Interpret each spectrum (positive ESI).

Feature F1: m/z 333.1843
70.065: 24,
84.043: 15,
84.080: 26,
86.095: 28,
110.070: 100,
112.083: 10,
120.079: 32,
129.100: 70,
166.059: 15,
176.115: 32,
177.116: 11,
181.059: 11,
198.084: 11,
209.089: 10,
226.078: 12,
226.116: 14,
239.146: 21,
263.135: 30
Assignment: By mass alone: 86.095 C5H12N+, 84.080 C5H10N+, 70.065 C4H8N+. Possible markers: 86.095 (leucine or isoleucine immonium), 84.080 (lysine or pipecolate immonium), 70.065 (proline immonium). No confident formula. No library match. RT = 181 s

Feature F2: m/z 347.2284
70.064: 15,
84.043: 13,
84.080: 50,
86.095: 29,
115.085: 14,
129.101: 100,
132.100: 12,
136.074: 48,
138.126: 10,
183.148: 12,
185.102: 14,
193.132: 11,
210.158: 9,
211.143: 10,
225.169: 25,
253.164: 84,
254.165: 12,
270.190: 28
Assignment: By mass alone: 115.085 C5H11N2O+, 86.095 C5H12N+, 84.080 C5H10N+, 70.064 C4H8N+. Possible markers: 86.095 (leucine or isoleucine immonium), 84.080 (lysine or pipecolate immonium), 70.064 (proline immonium). No confident formula. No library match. RT = 186 s

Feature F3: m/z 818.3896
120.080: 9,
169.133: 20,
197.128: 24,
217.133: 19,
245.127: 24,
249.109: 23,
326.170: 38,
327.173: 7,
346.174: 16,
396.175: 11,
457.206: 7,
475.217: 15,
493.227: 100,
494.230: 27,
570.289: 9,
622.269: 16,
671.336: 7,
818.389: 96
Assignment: Likely formula C38H55N7O13 ([M+H]+, ion C38H56N7O13+). RT = 193 s.
Assigned peaks: 169.133 C9H17N2O+; 197.128 C10H17N2O2+; 217.133 C13H17N2O+; 245.127 C14H17N2O2+; 818.389 precursor
Candidates for C38H55N7O13 [M+H]+, with the chance of each: 19% CC(C)C(NC(=O)C1CCCN1)C(=O)NC(CCC(=O)O)C(=O)N1CCCC1C(=O)NC(Cc1ccccc1)C(=O)NC(C(=O)NC(CCC(=O)O)C(=O)O)C(C)O (in silico); 81% other

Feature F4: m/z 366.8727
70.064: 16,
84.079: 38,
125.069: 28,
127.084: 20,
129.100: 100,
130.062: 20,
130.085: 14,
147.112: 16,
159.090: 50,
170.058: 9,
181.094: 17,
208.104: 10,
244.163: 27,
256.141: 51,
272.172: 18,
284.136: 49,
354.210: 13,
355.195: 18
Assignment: By mass alone: 84.079 C5H10N+, 70.064 C4H8N+. Possible markers: 84.079 (lysine or pipecolate immonium), 70.064 (proline immonium). No confident formula. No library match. RT = 179 s

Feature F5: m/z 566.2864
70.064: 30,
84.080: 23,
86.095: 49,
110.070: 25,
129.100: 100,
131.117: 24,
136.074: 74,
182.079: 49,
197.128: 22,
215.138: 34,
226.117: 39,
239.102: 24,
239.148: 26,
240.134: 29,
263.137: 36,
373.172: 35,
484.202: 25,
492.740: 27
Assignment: By mass alone: 86.095 C5H12N+, 84.080 C5H10N+, 70.064 C4H8N+. Possible markers: 86.095 (leucine or isoleucine immonium), 84.080 (lysine or pipecolate immonium), 70.064 (proline immonium). No confident formula. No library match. RT = 189 s

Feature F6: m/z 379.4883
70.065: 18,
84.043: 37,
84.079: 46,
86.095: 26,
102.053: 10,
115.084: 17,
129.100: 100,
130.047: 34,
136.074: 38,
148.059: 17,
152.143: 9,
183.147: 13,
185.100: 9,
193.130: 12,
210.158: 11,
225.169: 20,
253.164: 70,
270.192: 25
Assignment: By mass alone: 152.143 C10H18N+, 102.053 C4H8NO2+, 86.095 C5H12N+, 84.079 C5H10N+, 70.065 C4H8N+. Possible markers: 86.095 (leucine or isoleucine immonium), 84.079 (lysine or pipecolate immonium), 70.065 (proline immonium). No confident formula. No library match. RT = 182 s

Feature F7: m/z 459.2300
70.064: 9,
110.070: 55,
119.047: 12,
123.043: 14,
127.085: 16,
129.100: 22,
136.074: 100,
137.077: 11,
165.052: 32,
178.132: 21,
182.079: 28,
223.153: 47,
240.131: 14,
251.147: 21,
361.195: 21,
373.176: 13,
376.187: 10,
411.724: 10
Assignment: By mass alone: 70.064 C4H8N+. No confident formula. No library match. RT = 181 s

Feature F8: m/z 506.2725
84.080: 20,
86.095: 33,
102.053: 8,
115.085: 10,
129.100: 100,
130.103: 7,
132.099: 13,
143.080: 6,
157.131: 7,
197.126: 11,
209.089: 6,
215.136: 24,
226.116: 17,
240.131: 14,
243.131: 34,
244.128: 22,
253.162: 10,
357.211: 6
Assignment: By mass alone: 115.085 C5H11N2O+, 86.095 C5H12N+, 84.080 C5H10N+. Possible markers: 86.095 (leucine or isoleucine immonium), 84.080 (lysine or pipecolate immonium). No confident formula. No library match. RT = 178 s

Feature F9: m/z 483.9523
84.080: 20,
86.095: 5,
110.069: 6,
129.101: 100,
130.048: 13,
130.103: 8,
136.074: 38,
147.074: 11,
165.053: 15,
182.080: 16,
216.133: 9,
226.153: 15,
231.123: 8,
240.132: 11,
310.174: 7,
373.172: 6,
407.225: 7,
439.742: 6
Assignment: By mass alone: 86.095 C5H12N+, 84.080 C5H10N+. Possible markers: 84.080 (lysine or pipecolate immonium). No confident formula. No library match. RT = 184 s

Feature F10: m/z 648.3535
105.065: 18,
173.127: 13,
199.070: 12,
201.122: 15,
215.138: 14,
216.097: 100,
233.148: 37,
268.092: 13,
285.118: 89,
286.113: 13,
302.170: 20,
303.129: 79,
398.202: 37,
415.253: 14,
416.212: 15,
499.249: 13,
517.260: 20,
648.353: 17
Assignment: Likely formula C27H49N7O11 ([M+H]+, ion C27H50N7O11+). RT = 192 s.
Assigned peaks: 105.065 C3H9N2O2+; 173.127 C8H17N2O2+; 201.122 C9H17N2O3+; 215.138 C10H19N2O3+; 648.353 precursor

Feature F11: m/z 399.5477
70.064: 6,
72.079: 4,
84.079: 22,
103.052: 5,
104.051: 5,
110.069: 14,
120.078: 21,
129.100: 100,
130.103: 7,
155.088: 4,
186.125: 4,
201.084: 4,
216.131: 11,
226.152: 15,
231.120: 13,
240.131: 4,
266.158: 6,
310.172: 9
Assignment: By mass alone: 84.079 C5H10N+, 70.064 C4H8N+. Possible markers: 84.079 (lysine or pipecolate immonium). No confident formula. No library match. RT = 177 s

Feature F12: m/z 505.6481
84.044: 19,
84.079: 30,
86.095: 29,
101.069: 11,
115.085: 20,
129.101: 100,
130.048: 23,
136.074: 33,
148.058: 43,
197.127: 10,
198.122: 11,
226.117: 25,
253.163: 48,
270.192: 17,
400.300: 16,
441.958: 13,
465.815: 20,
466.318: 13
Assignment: By mass alone: 84.044 C4H6NO+. Possible markers: 84.044 (glutamate or glutamine fragment). No confident formula. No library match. RT = 185 s

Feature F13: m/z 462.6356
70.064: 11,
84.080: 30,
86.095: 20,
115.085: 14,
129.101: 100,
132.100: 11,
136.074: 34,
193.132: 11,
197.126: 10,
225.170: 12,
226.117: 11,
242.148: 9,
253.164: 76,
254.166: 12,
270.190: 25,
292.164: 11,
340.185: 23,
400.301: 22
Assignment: By mass alone: 86.095 C5H12N+, 84.080 C5H10N+, 70.064 C4H8N+. Possible markers: 86.095 (leucine or isoleucine immonium), 84.080 (lysine or pipecolate immonium). No confident formula. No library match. RT = 187 s

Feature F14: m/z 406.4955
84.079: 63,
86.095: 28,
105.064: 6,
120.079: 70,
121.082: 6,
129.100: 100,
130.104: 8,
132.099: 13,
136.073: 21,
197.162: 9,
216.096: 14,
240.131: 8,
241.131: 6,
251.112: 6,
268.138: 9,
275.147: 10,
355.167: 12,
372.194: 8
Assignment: By mass alone: 105.064 C3H9N2O2+, 86.095 C5H12N+, 84.079 C5H10N+. Possible markers: 86.095 (leucine or isoleucine immonium), 84.079 (lysine or pipecolate immonium). No confident formula. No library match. RT = 180 s

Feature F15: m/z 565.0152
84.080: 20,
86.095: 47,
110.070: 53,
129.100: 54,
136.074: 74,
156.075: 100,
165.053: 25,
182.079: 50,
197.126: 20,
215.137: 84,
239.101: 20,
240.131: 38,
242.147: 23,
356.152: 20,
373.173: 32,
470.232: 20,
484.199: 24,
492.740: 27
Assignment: By mass alone: 86.095 C5H12N+, 84.080 C5H10N+. Possible markers: 86.095 (leucine or isoleucine immonium), 84.080 (lysine or pipecolate immonium). No confident formula. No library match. RT = 187 s

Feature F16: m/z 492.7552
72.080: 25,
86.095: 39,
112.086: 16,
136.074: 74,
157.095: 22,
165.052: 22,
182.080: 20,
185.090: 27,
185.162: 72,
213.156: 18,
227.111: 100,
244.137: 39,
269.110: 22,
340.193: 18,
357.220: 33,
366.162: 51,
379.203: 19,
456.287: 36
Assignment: By mass alone: 86.095 C5H12N+, 72.080 C4H10N+. Possible markers: 86.095 (leucine or isoleucine immonium). No confident formula. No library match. RT = 176 s

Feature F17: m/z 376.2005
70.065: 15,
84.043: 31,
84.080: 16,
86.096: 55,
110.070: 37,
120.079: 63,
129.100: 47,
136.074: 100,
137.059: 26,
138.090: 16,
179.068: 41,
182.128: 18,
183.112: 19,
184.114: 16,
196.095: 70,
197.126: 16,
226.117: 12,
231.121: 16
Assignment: By mass alone: 86.096 C5H12N+, 84.080 C5H10N+, 70.065 C4H8N+. Possible markers: 86.096 (leucine or isoleucine immonium), 84.080 (lysine or pipecolate immonium), 70.065 (proline immonium). No confident formula. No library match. RT = 191 s

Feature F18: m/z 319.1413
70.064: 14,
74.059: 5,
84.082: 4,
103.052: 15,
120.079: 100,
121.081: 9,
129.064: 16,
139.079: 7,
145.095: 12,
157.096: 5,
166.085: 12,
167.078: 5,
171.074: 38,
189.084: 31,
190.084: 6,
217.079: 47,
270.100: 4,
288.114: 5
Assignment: By mass alone: 145.095 C6H13N2O2+, 70.064 C4H8N+. No confident formula. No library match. RT = 178 s

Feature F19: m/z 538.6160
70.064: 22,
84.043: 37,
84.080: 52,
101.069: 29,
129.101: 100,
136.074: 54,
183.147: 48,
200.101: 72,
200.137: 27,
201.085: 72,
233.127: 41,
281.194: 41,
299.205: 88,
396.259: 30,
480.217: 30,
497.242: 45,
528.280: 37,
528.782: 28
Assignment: By mass alone: 101.069 C4H9N2O+, 84.080 C5H10N+, 70.064 C4H8N+. Possible markers: 84.080 (lysine or pipecolate immonium), 70.064 (proline immonium). No confident formula. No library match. RT = 185 s

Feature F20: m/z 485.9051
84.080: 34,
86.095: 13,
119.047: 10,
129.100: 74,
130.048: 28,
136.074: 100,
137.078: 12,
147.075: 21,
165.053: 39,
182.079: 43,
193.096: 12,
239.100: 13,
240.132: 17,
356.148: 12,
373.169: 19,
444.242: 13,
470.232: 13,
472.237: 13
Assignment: By mass alone: 147.075 C5H11N2O3+, 86.095 C5H12N+, 84.080 C5H10N+. Possible markers: 84.080 (lysine or pipecolate immonium). No confident formula. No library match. RT = 184 s

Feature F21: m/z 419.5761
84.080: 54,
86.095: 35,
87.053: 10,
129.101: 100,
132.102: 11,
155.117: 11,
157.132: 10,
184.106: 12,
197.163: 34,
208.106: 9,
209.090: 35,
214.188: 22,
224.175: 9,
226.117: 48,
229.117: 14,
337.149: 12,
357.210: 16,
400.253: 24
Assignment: By mass alone: 86.095 C5H12N+, 84.080 C5H10N+. Possible markers: 86.095 (leucine or isoleucine immonium), 84.080 (lysine or pipecolate immonium). No confident formula. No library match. RT = 186 s

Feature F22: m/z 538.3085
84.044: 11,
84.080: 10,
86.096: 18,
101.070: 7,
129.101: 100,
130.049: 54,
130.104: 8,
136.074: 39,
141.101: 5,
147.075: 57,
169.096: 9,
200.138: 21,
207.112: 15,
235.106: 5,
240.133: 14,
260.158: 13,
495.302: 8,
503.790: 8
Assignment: By mass alone: 147.075 C5H11N2O3+, 101.070 C4H9N2O+, 86.096 C5H12N+, 84.080 C5H10N+, 84.044 C4H6NO+. Possible markers: 86.096 (leucine or isoleucine immonium). No confident formula. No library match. RT = 192 s

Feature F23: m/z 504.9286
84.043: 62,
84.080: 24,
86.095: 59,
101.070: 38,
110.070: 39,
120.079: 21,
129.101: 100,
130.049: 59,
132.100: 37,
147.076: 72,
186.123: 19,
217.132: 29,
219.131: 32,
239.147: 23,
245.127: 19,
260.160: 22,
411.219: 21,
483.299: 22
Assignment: By mass alone: 130.049 C5H8NO3+, 101.070 C4H9N2O+, 86.095 C5H12N+, 84.080 C5H10N+. Possible markers: 86.095 (leucine or isoleucine immonium), 84.080 (lysine or pipecolate immonium). No confident formula. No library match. RT = 188 s

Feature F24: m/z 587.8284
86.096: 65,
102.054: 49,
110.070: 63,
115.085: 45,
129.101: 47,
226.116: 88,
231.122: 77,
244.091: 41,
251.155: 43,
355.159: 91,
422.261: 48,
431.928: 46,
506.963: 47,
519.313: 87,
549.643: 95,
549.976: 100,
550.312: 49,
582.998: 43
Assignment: By mass alone: 115.085 C5H11N2O+, 102.054 C4H8NO2+, 86.096 C5H12N+. Possible markers: 86.096 (leucine or isoleucine immonium). No confident formula. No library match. RT = 191 s

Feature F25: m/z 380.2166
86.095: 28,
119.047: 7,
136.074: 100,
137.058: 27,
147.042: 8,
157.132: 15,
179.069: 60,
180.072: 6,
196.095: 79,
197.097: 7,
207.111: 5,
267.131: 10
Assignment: Likely formula C19H29N3O5 ([M+H]+, ion C19H30N3O5+). This scan alone may not settle the call. RT = 190 s.
Assigned peaks: 86.095 C5H12N+; 137.058 C8H9O2+; 157.132 C8H17N2O+; 179.069 C10H11O3+; 196.095 C10H14NO3+; 207.111 C11H15N2O2+; 267.131 C13H19N2O4+
Candidates for C19H29N3O5 [M+H]+, with the chance of each: 7% Thr-Leu-Phe, CC(C)CC(NC(=O)C(N)C(C)O)C(=O)NC(Cc1ccccc1)C(=O)O; 4% Thr-Phe-Leu, CC(C)CC(NC(=O)C(Cc1ccccc1)NC(=O)C(N)C(C)O)C(=O)O; 3% Thr-Phe-Ile, CCC(C)C(NC(=O)C(Cc1ccccc1)NC(=O)C(N)C(C)O)C(=O)O; 3% Thr-Ile-Phe, CCC(C)C(NC(=O)C(N)C(C)O)C(=O)NC(Cc1ccccc1)C(=O)O; 83% other

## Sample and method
Sample origin: Mus musculus
Acquired on: impact
Preparation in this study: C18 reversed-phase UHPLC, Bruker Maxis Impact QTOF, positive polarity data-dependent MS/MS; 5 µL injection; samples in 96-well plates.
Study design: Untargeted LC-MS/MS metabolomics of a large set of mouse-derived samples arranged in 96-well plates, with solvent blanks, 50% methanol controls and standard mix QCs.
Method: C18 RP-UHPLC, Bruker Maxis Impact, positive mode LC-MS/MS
